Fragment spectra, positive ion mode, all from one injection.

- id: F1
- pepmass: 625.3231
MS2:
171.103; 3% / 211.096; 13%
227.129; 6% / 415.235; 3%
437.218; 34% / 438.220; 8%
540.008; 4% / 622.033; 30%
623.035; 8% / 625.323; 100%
Best ion formula, uncertain: C30H50NaO12+. Elutes at 382 s.

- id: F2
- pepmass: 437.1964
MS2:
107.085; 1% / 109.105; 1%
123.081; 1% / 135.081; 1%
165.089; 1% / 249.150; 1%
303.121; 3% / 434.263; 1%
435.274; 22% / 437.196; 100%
Best ion formula, uncertain: C24H30NaO6+. A better scan would help confirm this. Elutes at 383 s.

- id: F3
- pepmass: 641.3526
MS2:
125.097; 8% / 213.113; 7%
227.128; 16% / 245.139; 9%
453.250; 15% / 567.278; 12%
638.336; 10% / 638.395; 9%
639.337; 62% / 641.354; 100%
Low-mass fragments fit 125.097 C8H13O+. Elutes at 367 s.

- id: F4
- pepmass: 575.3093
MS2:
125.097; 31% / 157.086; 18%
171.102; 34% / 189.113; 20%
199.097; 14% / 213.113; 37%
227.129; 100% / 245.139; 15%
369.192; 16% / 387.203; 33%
Best ion formula, uncertain: C28H47O12+. Elutes at 361 s.
Peaks:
m/z 125.097 C8H13O+
m/z 157.086 C8H13O3+
m/z 171.102 C9H15O3+
m/z 189.113 C9H17O4+
m/z 199.097 C10H15O4+
m/z 213.113 C11H17O4+
m/z 227.129 C12H19O4+
m/z 245.139 C12H21O5+
m/z 369.192 C19H29O7+
m/z 387.203 C19H31O8+

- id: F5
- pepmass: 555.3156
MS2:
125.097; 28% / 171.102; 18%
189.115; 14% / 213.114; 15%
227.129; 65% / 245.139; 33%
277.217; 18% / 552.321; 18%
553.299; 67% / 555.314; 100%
Low-mass fragments fit 125.097 C8H13O+. Elutes at 360 s.

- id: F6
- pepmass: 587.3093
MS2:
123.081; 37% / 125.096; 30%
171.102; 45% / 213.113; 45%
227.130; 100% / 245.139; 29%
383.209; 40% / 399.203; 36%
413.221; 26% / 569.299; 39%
Candidate ion formulas, none certain: C33H44N2NaO6+, score 0.24; C35H43N2O6+, score 0.13. Mass differences fit H2O to 569.299. Elutes at 363 s.

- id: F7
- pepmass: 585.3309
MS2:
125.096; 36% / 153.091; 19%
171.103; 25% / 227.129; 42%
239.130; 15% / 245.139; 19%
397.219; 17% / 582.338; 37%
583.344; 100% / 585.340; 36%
No annotation. Elutes at 385 s.

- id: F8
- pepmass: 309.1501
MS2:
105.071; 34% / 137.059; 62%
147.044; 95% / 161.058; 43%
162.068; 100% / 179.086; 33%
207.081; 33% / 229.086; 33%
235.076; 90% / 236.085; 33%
Best ion formula, uncertain: C20H21O3+. Estimated probability 0.81. Elutes at 355 s.
Peaks:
m/z 105.071 C8H9+
m/z 137.059 C8H9O2+
m/z 147.044 C9H7O2+
m/z 161.058 C10H9O2+
m/z 179.086 C14H11+
m/z 207.081 C15H11O+
m/z 229.086 C14H13O3+
m/z 235.076 C16H11O2+

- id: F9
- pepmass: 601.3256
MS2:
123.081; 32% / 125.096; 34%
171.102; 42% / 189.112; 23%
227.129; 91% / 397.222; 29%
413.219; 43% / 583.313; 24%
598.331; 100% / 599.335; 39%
Best ion formula, uncertain: C30H49O12+. Estimated probability 0.58. Elutes at 376 s.
Peaks:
m/z 123.081 C8H11O+
m/z 125.096 C8H13O+
m/z 171.102 C9H15O3+
m/z 189.112 C9H17O4+
m/z 227.129 C12H19O4+
m/z 397.222 C21H33O7+
m/z 413.219 C21H33O8+
m/z 583.313 C30H47O11+

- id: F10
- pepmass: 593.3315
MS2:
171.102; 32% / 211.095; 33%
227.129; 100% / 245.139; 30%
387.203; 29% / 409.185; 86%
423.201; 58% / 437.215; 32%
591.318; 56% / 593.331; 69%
Candidate ion formulas, none certain: C32H49O10+, score 0.27. Elutes at 360 s.

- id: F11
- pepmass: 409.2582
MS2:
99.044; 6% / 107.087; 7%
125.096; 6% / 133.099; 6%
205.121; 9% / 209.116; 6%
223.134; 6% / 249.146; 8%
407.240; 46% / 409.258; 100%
Best ion formula, uncertain: C23H37O6+. Elutes at 365 s.

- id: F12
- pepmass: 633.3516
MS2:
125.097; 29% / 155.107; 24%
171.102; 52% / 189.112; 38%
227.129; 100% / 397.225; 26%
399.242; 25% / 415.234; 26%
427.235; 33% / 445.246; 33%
Best ion formula, uncertain: C31H53O13+. Elutes at 368 s.
Peaks:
m/z 125.097 C8H13O+
m/z 155.107 C9H15O2+
m/z 171.102 C9H15O3+
m/z 189.112 C9H17O4+
m/z 227.129 C12H19O4+
m/z 415.234 C21H35O8+
m/z 427.235 C22H35O8+
m/z 445.246 C22H37O9+

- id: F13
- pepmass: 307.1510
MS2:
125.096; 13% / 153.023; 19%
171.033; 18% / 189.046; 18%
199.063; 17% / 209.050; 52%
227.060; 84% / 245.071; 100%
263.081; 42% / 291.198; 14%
Probably not a sample metabolite as such: calcium adduct ion, CaC12H29NO3S+. Estimated probability 0.56. Elutes at 378 s.

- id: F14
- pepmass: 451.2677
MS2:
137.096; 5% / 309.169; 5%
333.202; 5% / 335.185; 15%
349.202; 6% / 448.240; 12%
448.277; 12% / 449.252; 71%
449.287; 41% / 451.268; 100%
Best ion formula, uncertain: C25H39O7+. Another ion of the same compound would help confirm this. Elutes at 360 s.

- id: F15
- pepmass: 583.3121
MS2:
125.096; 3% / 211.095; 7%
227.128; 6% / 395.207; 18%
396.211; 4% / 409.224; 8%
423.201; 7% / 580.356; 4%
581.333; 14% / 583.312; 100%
Best ion formula, uncertain: C28H48NaO11+. Elutes at 366 s.
Peaks:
m/z 125.096 C8H13O+
m/z 227.128 C12H19O4+
m/z 395.207 C21H31O7+
m/z 409.224 C22H33O7+
m/z 423.201 C20H32NaO8+
m/z 583.312 precursor

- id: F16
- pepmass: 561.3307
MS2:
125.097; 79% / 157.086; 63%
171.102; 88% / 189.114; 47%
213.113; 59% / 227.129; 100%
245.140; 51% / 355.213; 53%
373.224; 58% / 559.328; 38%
Best ion formula, uncertain: C28H49O11+. Elutes at 366 s.
Peaks:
m/z 125.097 C8H13O+
m/z 157.086 C8H13O3+
m/z 171.102 C9H15O3+
m/z 213.113 C11H17O4+
m/z 227.129 C12H19O4+
m/z 245.140 C12H21O5+
m/z 355.213 C19H31O6+
m/z 373.224 C19H33O7+

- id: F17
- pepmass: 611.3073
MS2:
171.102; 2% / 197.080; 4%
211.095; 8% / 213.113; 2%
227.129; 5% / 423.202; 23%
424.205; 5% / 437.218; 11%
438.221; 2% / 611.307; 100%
Best ion formula, uncertain: C29H48NaO12+. Elutes at 371 s.
Peaks:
m/z 171.102 C9H15O3+
m/z 197.080 C10H13O4+
m/z 213.113 C11H17O4+
m/z 227.129 C12H19O4+
m/z 611.307 precursor

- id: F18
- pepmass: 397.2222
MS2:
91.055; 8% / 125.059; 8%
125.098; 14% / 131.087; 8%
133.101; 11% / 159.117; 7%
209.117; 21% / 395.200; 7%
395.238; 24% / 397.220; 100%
Low-mass fragments fit 159.117 C12H15+, 133.101 C10H13+, 91.055 C7H7+. Possible markers: 91.055 (benzyl or tropylium). Elutes at 388 s.

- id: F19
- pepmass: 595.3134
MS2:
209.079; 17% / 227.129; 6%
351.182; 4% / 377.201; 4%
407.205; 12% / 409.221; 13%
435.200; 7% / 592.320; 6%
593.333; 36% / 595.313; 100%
Not annotated. Elutes at 369 s.

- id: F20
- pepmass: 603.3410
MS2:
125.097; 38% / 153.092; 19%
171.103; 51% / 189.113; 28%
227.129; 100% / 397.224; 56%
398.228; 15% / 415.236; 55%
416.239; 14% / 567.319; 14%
Best ion formula, uncertain: C30H51O12+. Elutes at 384 s.
Peaks:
m/z 125.097 C8H13O+
m/z 153.092 C9H13O2+
m/z 171.103 C9H15O3+
m/z 189.113 C9H17O4+
m/z 227.129 C12H19O4+
m/z 397.224 C21H33O7+
m/z 415.236 C21H35O8+
m/z 567.319 C30H47O10+

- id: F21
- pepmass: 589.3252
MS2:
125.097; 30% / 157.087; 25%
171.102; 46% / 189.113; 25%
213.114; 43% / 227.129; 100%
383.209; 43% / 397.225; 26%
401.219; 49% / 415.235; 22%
Best ion formula, uncertain: C29H49O12+. Elutes at 372 s.
Peaks:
m/z 125.097 C8H13O+
m/z 157.087 C8H13O3+
m/z 171.102 C9H15O3+
m/z 189.113 C9H17O4+
m/z 213.114 C11H17O4+
m/z 227.129 C12H19O4+
m/z 383.209 C20H31O7+
m/z 397.225 C21H33O7+
m/z 401.219 C20H33O8+
m/z 415.235 C21H35O8+

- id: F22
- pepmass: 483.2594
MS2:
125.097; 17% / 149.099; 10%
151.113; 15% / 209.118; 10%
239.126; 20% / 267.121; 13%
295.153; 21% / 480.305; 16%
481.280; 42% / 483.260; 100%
Ion C23H40NaO9+, likely [M+Na]+ of C23H40O9; structure open. Estimated probability 0.91. Elutes at 379 s.
Peaks:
m/z 125.097 C8H13O+
m/z 209.118 C12H17O3+
m/z 483.260 precursor

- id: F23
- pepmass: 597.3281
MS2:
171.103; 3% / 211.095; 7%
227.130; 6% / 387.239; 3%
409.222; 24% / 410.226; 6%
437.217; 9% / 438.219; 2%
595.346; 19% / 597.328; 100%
Best ion formula, uncertain: C29H50NaO11+. Elutes at 377 s.
Peaks:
m/z 171.103 C9H15O3+
m/z 387.239 C20H35O7+
m/z 437.217 C21H34NaO8+
m/z 597.328 precursor

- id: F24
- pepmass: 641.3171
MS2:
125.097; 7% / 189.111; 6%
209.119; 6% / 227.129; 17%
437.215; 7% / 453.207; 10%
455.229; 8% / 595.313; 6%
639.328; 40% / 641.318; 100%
Mass differences fit CH2O2 to 595.313. Elutes at 358 s.

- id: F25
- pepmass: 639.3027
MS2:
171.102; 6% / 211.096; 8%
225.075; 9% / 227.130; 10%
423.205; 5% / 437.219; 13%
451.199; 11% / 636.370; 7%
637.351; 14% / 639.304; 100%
No confident match or formula. Elutes at 356 s.

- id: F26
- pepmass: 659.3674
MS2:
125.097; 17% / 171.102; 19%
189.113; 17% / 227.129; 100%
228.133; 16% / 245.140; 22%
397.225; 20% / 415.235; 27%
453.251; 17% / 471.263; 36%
Candidate ion formulas, none certain: C39H51N2O7+, score 0.08. Elutes at 381 s.

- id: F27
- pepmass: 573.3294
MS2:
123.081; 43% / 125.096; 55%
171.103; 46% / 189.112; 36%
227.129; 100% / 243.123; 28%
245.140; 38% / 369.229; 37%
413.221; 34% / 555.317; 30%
Candidate ion formulas, none certain: C26H53O11S+, score 0.14; C33H46N2NaO5+, score 0.09. Mass differences fit H2O to 555.317. Low-mass fragments fit 123.081 C8H11O+. Elutes at 368 s.

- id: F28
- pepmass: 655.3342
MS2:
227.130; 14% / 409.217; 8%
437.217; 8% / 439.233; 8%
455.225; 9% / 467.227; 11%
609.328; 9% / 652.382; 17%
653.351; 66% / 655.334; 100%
Best ion formula, uncertain: C31H52NaO13+. Elutes at 369 s.

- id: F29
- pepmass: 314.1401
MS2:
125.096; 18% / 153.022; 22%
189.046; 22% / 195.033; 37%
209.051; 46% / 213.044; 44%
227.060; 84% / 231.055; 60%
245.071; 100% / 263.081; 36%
No confident match or formula. Elutes at 371 s.

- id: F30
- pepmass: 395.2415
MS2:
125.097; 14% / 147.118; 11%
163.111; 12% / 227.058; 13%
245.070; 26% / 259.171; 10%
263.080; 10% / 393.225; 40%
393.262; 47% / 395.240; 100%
Best ion formula, uncertain: C22H35O6+. Elutes at 365 s.

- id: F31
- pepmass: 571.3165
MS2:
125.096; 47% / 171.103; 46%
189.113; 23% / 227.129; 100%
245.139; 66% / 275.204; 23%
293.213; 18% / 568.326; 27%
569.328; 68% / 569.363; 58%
No annotation. Elutes at 373 s.

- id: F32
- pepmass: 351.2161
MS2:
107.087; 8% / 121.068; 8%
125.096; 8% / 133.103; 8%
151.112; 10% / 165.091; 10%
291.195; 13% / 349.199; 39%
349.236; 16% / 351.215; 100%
Ion C20H31O5+, likely [M+H]+ of C20H30O5; structure open. Elutes at 368 s.

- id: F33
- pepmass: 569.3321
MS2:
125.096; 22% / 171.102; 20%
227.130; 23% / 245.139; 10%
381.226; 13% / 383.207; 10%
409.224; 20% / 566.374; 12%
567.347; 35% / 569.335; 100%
No annotation. Elutes at 372 s.

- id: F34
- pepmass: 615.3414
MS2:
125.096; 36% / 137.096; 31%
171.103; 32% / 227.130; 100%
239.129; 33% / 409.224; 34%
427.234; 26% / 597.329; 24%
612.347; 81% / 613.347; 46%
Mass differences fit H2O to 597.329. Elutes at 389 s.

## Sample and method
Source: Homo sapiens
Instrument: maXis
Preparation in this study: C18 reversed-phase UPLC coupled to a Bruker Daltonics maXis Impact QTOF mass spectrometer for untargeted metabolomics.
Run details: method: C18 RP-UPLC, Bruker maXis Impact
Data set: ONR Fecal match - ONR Plasma match
